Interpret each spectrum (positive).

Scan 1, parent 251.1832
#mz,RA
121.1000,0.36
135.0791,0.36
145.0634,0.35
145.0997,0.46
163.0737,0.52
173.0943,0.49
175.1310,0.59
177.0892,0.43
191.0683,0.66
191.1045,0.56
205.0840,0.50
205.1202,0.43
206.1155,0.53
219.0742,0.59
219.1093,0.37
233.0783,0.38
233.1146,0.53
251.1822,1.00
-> Ion formula probably C12H27O5+. This spectrum alone may not be enough to confirm it. Eluted at 3.7 min.

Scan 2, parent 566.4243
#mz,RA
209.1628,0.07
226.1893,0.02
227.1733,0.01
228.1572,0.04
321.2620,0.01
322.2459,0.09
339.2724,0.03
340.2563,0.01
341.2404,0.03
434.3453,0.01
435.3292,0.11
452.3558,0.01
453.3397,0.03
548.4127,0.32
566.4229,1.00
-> C30H56N5O5+; most likely C30H55N5O5 as [M+H]+. No structure assigned. (p = 0.83). Eluted at 3.7 min.
Fragment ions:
- 566.4229 = C30H56N5O5+ precursor
- 548.4127 = C30H54N5O4+
- 453.3397 = C24H45N4O4+
- 452.3558 = C24H46N5O3+
- 435.3292 = C24H43N4O3+
- 341.2404 = C18H33N2O4+
- 339.2724 = C18H35N4O2+
- 322.2459 = C18H32N3O2+
- 228.1572 = C12H22NO3+
- 226.1893 = C12H24N3O+
- 209.1628 = C12H21N2O+
Possible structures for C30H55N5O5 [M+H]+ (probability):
- O=C1CCCCCNC(=O)CCCCCNC(=O)CCCCCNC(=O)CCCCCNC(=O)CCCCCN1, p=0.45
- something else, p=0.55

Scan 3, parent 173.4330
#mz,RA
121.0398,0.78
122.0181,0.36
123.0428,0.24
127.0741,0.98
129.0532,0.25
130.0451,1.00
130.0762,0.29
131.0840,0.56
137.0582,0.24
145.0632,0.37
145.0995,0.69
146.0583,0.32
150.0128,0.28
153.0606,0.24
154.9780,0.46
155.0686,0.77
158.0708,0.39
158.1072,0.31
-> Unknown. Eluted at 3.7 min.

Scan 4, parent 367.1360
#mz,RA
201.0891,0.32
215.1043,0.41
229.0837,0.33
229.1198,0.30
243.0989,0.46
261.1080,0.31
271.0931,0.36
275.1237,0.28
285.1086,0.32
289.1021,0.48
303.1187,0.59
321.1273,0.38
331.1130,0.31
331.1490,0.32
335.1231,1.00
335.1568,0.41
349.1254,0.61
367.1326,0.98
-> C18H23O8+; most likely C18H22O8 as [M+H]+. No structure assigned. (p = 0.95). Eluted at 3.8 min.
Fragment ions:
- 367.1326 = C18H23O8+ precursor
- 349.1254 = C18H21O7+
- 285.1086 = C17H17O4+
- 271.0931 = C16H15O4+
- 243.0989 = C15H15O3+
- 229.1198 = C15H17O2+
- 229.0837 = C14H13O3+
- 215.1043 = C14H15O2+
- 201.0891 = C13H13O2+

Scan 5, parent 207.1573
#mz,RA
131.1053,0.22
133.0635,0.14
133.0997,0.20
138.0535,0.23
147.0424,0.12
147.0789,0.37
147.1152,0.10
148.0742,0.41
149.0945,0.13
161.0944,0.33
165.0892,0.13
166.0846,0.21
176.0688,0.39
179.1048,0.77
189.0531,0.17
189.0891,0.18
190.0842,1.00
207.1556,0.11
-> Ion formula probably C10H23O4+. This spectrum alone may not be enough to confirm it. Some main peaks are unassigned, so the spectrum may be mixed. Eluted at 3.8 min.

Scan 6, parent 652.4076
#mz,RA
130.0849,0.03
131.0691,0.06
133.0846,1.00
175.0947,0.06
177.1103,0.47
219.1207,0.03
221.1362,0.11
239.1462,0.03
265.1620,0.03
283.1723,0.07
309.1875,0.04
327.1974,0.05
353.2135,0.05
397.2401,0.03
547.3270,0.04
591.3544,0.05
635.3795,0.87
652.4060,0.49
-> Likely HO-PEG14-OH, OCCOCCOCCOCCOCCOCCOCCOCCOCCOCCOCCOCCOCCOCCO (C28H58O15, [M+NH4]+). Class: Organooxygen compounds. (p = 0.78). Eluted at 3.8 min.
Fragment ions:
- 652.4060 = C28H62NO15+ precursor
- 635.3795 = C28H59O15+
- 591.3544 = C26H55O14+
- 547.3270 = C24H51O13+
- 353.2135 = C16H33O8+
- 327.1974 = C14H31O8+
- 309.1875 = C14H29O7+
- 283.1723 = C12H27O7+
- 221.1362 = C10H21O5+
- 177.1103 = C8H17O4+
- 175.0947 = C8H15O4+
- 133.0846 = C6H13O3+
- 131.0691 = C6H11O3+
Possible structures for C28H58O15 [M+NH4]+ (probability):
- HO-PEG14-OH, OCCOCCOCCOCCOCCOCCOCCOCCOCCOCCOCCOCCOCCOCCO, p=0.78
- something else, p=0.22

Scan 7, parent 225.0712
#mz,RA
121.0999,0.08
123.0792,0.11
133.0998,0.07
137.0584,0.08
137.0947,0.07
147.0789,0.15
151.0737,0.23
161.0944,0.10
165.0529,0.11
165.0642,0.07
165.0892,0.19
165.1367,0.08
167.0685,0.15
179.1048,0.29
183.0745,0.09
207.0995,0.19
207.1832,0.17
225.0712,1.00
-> Ion formula probably C9H14NaO5+. This spectrum alone may not be enough to confirm it. Eluted at 3.8 min.

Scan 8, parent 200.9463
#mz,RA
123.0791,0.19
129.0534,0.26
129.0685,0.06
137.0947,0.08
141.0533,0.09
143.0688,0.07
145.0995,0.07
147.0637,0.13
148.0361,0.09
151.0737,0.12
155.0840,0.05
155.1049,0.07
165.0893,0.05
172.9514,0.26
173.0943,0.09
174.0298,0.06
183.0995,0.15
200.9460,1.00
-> Neutral losses: CO to 172.9514. Eluted at 3.8 min.

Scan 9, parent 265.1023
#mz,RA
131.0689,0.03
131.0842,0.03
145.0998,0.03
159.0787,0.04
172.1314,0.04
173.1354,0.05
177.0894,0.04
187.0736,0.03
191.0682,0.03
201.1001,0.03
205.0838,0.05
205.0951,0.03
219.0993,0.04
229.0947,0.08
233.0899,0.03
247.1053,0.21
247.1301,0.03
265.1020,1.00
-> Composition C12H18NaO5+; not identified further. This ion alone may not settle the call. Eluted at 3.9 min.

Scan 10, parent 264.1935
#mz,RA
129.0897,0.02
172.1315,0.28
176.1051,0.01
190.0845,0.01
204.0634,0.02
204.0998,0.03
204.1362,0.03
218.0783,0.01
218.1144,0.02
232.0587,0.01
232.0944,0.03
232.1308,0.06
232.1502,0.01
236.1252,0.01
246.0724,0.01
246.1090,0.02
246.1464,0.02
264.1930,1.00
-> C16H26NO2+; most likely C16H25NO2 as [M+H]+. No structure assigned. (p = 0.71). Eluted at 3.9 min.
Fragment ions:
- 264.1930 = C16H26NO2+ precursor
- 204.1362 = C13H18NO+
- 176.1051 = C11H14NO+
- 172.1315 = C9H18NO2+
- 129.0897 = C7H13O2+

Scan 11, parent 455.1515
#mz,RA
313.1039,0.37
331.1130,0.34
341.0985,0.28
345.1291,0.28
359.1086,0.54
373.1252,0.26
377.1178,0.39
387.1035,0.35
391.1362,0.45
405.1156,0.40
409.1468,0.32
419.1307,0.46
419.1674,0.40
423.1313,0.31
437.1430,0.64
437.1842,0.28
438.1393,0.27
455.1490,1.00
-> Ion formula probably C21H27O11+. Eluted at 3.9 min.

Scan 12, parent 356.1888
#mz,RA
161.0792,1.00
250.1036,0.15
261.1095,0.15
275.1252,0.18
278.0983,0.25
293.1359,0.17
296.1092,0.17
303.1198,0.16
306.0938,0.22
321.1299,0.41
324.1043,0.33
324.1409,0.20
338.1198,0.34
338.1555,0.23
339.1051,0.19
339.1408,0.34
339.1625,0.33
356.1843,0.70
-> Neutral losses: NH3 to 339.1625. Low-mass fragments fit 161.0792 C7H13O4+. Eluted at 3.9 min.

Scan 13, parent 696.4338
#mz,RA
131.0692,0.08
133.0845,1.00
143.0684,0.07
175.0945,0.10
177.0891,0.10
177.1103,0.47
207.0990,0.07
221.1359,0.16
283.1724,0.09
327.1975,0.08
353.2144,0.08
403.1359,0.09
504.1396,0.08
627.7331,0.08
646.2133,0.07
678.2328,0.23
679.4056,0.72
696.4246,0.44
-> [M+NH4]+ of C30H62O16; best candidate, uncertain: HO-PEG15-OH, OCCOCCOCCOCCOCCOCCOCCOCCOCCOCCOCCOCCOCCOCCOCCO. Class: Organooxygen compounds. A better scan would help confirm this. (p = 0.65). Eluted at 3.9 min.
Fragment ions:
- 696.4246 = C30H66NO16+ precursor
- 679.4056 = C30H63O16+
- 353.2144 = C16H33O8+
- 327.1975 = C14H31O8+
- 283.1724 = C12H27O7+
- 221.1359 = C10H21O5+
- 207.0990 = C12H15O3+
- 177.1103 = C8H17O4+
- 177.0891 = C11H13O2+
- 175.0945 = C8H15O4+
- 143.0684 = C7H11O3+
- 133.0845 = C6H13O3+
- 131.0692 = C6H11O3+
Possible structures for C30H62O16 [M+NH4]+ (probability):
- HO-PEG15-OH, OCCOCCOCCOCCOCCOCCOCCOCCOCCOCCOCCOCCOCCOCCOCCO, p=0.65
- something else, p=0.35

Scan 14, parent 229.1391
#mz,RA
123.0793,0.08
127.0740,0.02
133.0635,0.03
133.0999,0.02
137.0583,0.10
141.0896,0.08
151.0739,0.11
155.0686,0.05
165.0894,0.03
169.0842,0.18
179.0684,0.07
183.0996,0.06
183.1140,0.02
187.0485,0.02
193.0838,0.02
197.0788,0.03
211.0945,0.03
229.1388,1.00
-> Low-mass fragments fit 169.0842 C9H13O3+, 155.0686 C8H11O3+. Eluted at 4.0 min.

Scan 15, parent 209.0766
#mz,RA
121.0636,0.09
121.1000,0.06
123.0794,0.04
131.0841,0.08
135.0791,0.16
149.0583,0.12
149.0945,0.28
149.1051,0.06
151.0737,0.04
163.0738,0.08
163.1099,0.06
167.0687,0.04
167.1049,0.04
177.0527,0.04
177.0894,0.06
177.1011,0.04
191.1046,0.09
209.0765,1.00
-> Ion formula probably C9H14NaO4+. This ion alone may not settle the call. Eluted at 4.0 min.

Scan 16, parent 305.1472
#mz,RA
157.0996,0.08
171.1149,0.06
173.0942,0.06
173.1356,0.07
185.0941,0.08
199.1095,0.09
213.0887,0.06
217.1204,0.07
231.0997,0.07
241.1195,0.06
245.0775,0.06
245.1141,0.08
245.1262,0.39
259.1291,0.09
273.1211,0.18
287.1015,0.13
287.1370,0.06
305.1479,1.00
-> Ion formula probably C16H21N2O4+. (p = 0.72). Eluted at 4.0 min.
Fragment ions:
- 305.1479 = C16H21N2O4+ precursor
- 287.1370 = C16H19N2O3+
- 273.1211 = C15H17N2O3+
- 245.1262 = C14H17N2O2+
- 245.1141 = C15H17O3+
- 245.0775 = C14H13O4+
- 231.0997 = C14H15O3+
- 217.1204 = C14H17O2+
- 213.0887 = C14H13O2+
- 199.1095 = C14H15O+
- 185.0941 = C13H13O+
- 173.0942 = C12H13O+
- 171.1149 = C13H15+
- 157.0996 = C12H13+

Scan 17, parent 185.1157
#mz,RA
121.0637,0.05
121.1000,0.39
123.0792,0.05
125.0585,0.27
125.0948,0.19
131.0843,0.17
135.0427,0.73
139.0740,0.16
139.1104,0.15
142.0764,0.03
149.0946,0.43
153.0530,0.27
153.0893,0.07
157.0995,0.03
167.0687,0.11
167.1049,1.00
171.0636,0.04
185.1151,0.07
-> C10H17O3+; most likely C10H16O3 as [M+H]+. No structure assigned. (p = 0.87). Eluted at 4.0 min.
Fragment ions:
- 185.1151 = C10H17O3+ precursor
- 167.1049 = C10H15O2+
- 153.0893 = C9H13O2+
- 149.0946 = C10H13O+
- 139.1104 = C9H15O+
- 139.0740 = C8H11O2+
- 131.0843 = C10H11+
- 125.0948 = C8H13O+
- 125.0585 = C7H9O2+
- 123.0792 = C8H11O+
- 121.1000 = C9H13+
- 121.0637 = C8H9O+

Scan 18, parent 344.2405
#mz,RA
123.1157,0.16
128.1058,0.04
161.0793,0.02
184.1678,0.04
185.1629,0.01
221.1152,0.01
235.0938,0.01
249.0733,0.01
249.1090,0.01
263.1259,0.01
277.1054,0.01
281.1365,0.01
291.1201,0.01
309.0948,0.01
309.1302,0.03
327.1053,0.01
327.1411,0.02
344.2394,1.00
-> Ion formula probably C18H34NO5+. (p = 0.54). Eluted at 4.1 min.
Fragment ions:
- 344.2394 = C18H34NO5+ precursor
- 184.1678 = C11H22NO+
- 161.0793 = C7H13O4+
- 128.1058 = C7H14NO+
- 123.1157 = C9H15+

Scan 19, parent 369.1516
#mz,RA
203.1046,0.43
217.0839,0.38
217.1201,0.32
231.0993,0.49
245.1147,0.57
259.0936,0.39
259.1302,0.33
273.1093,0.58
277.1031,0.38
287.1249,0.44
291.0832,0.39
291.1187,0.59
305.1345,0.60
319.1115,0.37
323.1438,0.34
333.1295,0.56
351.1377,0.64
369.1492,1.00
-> C18H25O8+; most likely C18H24O8 as [M+H]+. No structure assigned. (p = 0.90). Eluted at 4.1 min.
Fragment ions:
- 369.1492 = C18H25O8+ precursor
- 333.1295 = C18H21O6+
- 305.1345 = C17H21O5+
- 291.0832 = C15H15O6+
- 287.1249 = C17H19O4+
- 273.1093 = C16H17O4+
- 259.1302 = C16H19O3+
- 259.0936 = C15H15O4+
- 245.1147 = C15H17O3+
- 231.0993 = C14H15O3+
- 217.1201 = C14H17O2+
- 217.0839 = C13H13O3+
- 203.1046 = C13H15O2+

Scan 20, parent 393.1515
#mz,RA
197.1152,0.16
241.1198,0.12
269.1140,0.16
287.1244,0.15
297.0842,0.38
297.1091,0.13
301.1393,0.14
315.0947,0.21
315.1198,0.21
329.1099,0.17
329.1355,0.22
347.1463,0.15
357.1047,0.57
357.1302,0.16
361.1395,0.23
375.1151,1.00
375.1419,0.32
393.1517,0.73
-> C20H25O8+; most likely C20H24O8 as [M+H]+. No structure assigned. Eluted at 4.2 min.

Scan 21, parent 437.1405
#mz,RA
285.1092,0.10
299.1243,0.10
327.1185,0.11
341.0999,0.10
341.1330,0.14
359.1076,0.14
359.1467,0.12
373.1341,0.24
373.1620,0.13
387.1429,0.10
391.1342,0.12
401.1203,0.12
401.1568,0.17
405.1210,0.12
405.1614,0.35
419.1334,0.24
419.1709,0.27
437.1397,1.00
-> C21H25O10+; most likely C21H24O10 as [M+H]+. No structure assigned. Eluted at 4.2 min.

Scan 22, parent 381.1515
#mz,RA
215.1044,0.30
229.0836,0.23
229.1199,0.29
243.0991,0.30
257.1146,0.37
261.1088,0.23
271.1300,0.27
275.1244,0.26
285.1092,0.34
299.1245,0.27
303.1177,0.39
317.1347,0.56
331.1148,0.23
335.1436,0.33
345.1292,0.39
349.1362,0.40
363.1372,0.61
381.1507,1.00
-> C19H25O8+; most likely C19H24O8 as [M+H]+. No structure assigned. (p = 0.88). Eluted at 4.3 min.
Fragment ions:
- 381.1507 = C19H25O8+ precursor
- 345.1292 = C19H21O6+
- 331.1148 = C18H19O6+
- 317.1347 = C18H21O5+
- 299.1245 = C18H19O4+
- 285.1092 = C17H17O4+
- 275.1244 = C16H19O4+
- 271.1300 = C17H19O3+
- 261.1088 = C15H17O4+
- 257.1146 = C16H17O3+
- 243.0991 = C15H15O3+
- 229.1199 = C15H17O2+
- 229.0836 = C14H13O3+
- 215.1044 = C14H15O2+

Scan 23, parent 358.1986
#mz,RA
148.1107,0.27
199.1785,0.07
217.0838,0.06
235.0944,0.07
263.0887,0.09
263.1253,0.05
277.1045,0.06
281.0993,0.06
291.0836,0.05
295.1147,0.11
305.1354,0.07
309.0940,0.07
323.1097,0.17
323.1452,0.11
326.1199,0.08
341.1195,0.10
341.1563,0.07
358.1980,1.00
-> Ion formula probably C21H28NO4+. This spectrum alone may not be enough to confirm it. Eluted at 4.3 min.

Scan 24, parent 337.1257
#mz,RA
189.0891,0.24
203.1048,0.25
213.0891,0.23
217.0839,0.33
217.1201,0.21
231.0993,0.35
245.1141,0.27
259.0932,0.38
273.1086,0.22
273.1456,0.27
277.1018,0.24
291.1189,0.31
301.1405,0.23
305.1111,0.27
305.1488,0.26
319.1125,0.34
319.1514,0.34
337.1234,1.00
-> Ion formula probably C17H21O7+. (p = 0.81). Eluted at 4.3 min.
Fragment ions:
- 337.1234 = C17H21O7+ precursor
- 291.1189 = C16H19O5+
- 273.1086 = C16H17O4+
- 259.0932 = C15H15O4+
- 245.1141 = C15H17O3+
- 231.0993 = C14H15O3+
- 217.1201 = C14H17O2+
- 217.0839 = C13H13O3+
- 213.0891 = C14H13O2+
- 203.1048 = C13H15O2+
- 189.0891 = C12H13O2+

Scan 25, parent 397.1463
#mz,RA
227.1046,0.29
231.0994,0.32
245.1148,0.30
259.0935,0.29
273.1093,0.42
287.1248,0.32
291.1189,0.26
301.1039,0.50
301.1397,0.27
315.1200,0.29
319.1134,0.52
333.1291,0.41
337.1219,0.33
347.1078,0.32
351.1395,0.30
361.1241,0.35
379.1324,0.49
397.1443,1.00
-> C19H25O9+; most likely C19H24O9 as [M+H]+. No structure assigned. (p = 0.96). Eluted at 4.3 min.
Fragment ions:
- 397.1443 = C19H25O9+ precursor
- 361.1241 = C19H21O7+
- 351.1395 = C18H23O7+
- 333.1291 = C18H21O6+
- 315.1200 = C18H19O5+
- 301.1397 = C18H21O4+
- 301.1039 = C17H17O5+
- 291.1189 = C16H19O5+
- 287.1248 = C17H19O4+
- 273.1093 = C16H17O4+
- 259.0935 = C15H15O4+
- 245.1148 = C15H17O3+
- 231.0994 = C14H15O3+
- 227.1046 = C15H15O2+

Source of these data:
Listed for the study as a whole: Synechococcus, environmental samples
Acquired on: Orbitrap Fusion
Preparation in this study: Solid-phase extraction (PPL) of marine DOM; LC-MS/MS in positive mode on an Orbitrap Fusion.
Run details: material: algal extract diluted in marine DOM; method: positive mode MS2, Orbitrap Fusion
Data set: DOM Interlab-LCMS 2021 - lab20
